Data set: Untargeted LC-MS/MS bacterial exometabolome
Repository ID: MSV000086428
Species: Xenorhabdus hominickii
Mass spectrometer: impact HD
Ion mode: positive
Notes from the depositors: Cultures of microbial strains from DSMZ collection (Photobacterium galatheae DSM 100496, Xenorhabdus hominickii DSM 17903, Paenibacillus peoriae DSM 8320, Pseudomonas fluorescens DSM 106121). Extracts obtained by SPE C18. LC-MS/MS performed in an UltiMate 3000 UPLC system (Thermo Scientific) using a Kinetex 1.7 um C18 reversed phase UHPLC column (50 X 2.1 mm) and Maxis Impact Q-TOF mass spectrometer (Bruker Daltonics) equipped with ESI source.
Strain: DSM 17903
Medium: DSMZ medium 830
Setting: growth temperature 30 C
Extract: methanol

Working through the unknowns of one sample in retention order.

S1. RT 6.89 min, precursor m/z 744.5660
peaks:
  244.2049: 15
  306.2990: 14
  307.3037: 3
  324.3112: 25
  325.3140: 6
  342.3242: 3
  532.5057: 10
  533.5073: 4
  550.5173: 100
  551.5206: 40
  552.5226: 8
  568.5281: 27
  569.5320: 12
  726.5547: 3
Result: Best ion formula, uncertain: C41H78NO10+. (p = 0.58).
Peak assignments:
m/z 568.5281 C35H70NO4+
m/z 550.5173 C35H68NO3+
m/z 532.5057 C35H66NO2+
m/z 244.2049 C17H26N+

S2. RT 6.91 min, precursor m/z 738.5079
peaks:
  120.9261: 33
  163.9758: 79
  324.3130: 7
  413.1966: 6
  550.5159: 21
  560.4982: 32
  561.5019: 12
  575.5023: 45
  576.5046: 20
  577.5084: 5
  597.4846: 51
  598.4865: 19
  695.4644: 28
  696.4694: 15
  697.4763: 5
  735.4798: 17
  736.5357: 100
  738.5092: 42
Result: Best ion formula, uncertain: C39H74NNaO8P+. Class: Glycerophospholipids. (p = 0.77).
Peak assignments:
m/z 738.5092 precursor
m/z 695.4644 C37H69NaO8P+
m/z 597.4846 C37H66NaO4+
m/z 163.9758 C3H3NO5P+

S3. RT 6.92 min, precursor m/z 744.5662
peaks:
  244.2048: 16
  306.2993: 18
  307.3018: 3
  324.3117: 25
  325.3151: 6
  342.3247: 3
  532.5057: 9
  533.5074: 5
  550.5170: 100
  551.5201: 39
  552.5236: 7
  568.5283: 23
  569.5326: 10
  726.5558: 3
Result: Best ion formula, uncertain: C41H78NO10+. (p = 0.58).
Peak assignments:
m/z 568.5283 C35H70NO4+
m/z 550.5170 C35H68NO3+
m/z 533.5074 C39H65+
m/z 532.5057 C35H66NO2+
m/z 244.2048 C17H26N+
